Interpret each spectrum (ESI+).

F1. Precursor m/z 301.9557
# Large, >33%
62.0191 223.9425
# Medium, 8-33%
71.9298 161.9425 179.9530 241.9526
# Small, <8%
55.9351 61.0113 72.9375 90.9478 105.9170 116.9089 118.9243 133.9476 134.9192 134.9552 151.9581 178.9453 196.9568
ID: Likely inorganic or metal-containing ion. tR 124 s.

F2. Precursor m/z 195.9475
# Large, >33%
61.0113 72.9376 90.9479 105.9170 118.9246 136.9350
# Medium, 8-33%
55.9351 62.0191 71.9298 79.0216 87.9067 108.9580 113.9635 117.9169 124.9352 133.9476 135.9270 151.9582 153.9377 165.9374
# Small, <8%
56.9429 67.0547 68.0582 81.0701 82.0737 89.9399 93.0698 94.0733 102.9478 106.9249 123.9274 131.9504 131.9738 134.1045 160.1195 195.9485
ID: Likely inorganic or metal-containing ion. tR 125 s.

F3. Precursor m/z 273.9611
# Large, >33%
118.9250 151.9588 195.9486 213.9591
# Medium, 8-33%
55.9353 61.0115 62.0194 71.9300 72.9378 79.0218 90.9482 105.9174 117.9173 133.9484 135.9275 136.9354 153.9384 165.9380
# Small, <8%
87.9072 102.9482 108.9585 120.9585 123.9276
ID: Likely inorganic or metal-containing ion. tR 126 s.

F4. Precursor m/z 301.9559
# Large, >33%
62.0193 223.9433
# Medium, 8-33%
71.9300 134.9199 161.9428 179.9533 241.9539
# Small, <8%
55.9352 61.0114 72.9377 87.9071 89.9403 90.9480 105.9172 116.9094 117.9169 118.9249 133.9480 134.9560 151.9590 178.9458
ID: Likely inorganic or metal-containing ion. tR 127 s.

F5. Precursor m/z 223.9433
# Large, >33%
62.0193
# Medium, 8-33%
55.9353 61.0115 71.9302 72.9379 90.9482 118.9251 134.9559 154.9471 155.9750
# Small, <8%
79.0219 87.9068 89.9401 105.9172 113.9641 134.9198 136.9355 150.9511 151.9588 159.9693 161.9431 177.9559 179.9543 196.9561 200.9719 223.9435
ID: Likely inorganic or metal-containing ion. tR 127 s.

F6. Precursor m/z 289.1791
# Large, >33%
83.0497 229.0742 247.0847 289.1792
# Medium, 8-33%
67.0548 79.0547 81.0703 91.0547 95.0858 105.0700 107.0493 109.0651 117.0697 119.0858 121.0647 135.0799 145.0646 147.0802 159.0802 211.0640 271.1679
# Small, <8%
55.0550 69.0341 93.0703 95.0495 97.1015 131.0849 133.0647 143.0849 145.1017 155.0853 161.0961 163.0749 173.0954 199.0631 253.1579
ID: Ion formula C18H25O3+; adduct and structure open. A better scan would help confirm this. tR 128 s.

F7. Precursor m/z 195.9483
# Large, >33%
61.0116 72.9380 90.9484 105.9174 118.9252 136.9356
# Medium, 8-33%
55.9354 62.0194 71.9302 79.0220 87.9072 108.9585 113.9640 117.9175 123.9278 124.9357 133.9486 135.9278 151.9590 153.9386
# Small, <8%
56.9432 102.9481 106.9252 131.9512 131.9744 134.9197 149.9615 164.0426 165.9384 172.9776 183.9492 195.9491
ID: Likely inorganic or metal-containing ion. tR 128 s.

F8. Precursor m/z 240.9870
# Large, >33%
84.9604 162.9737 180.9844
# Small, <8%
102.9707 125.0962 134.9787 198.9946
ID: Likely inorganic or metal-containing ion. tR 128 s.

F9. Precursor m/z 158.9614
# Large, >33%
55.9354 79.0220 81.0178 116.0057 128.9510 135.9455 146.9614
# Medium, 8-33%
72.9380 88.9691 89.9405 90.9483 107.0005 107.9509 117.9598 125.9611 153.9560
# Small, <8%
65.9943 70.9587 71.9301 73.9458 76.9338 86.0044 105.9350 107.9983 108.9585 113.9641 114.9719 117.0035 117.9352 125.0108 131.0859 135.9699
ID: Likely inorganic or metal-containing ion. tR 128 s.

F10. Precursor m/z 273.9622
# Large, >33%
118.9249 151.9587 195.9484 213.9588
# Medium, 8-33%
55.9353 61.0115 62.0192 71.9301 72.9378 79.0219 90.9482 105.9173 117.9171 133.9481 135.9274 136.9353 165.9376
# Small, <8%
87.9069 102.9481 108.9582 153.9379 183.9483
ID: Likely inorganic or metal-containing ion. tR 129 s.

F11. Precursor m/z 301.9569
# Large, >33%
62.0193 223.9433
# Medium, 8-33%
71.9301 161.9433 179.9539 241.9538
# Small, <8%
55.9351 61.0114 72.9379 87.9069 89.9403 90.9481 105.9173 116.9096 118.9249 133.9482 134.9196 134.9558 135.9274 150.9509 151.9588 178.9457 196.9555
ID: Likely inorganic or metal-containing ion. tR 129 s.

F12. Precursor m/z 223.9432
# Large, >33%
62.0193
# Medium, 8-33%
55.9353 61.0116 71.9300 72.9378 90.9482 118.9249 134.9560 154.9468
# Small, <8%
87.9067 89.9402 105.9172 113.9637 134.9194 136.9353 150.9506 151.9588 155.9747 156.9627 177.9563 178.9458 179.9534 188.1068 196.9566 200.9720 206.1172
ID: Likely inorganic or metal-containing ion. tR 129 s.

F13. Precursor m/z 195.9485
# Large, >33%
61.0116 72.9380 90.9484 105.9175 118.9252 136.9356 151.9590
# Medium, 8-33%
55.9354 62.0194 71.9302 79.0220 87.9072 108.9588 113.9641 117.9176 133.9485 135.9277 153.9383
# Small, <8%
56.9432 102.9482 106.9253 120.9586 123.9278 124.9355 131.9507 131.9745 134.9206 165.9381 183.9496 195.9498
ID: Likely inorganic or metal-containing ion. tR 130 s.

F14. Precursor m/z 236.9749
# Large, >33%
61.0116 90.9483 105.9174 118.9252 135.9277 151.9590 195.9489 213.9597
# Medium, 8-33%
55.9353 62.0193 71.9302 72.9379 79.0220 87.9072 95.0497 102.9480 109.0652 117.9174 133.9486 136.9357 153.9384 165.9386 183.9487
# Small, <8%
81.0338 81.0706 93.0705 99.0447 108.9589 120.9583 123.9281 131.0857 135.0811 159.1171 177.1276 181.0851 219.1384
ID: Likely inorganic or metal-containing ion. tR 130 s.

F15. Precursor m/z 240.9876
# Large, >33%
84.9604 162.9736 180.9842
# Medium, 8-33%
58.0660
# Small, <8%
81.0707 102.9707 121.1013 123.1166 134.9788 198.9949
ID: Likely inorganic or metal-containing ion. tR 131 s.

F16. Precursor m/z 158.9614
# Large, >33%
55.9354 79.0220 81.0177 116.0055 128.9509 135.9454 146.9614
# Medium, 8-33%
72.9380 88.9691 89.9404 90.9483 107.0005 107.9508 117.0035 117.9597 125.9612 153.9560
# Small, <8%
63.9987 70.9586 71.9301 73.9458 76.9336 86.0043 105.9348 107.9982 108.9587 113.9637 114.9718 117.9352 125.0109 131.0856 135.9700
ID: Likely inorganic or metal-containing ion. tR 131 s.

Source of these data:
Source: Cerbera manghas
Acquired on: Q Exactive
Study design: A toy ecometabolomics dataset of leaf extracts from many tropical plant species, each species sampled once or twice. It was built for a workshop on synthesising plant metabolomics with biodiversity and ecology. There is no treatment contrast.
Preparation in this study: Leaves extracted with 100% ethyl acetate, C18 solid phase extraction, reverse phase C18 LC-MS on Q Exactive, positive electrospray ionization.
Sample metadata: material: leaves; extract: ethyl acetate (100%); method: Q Exactive, reverse phase C18, ESI positive
Dataset: sdiv ecometabolomics toydataset
Tags: ecometabolomics
Accession: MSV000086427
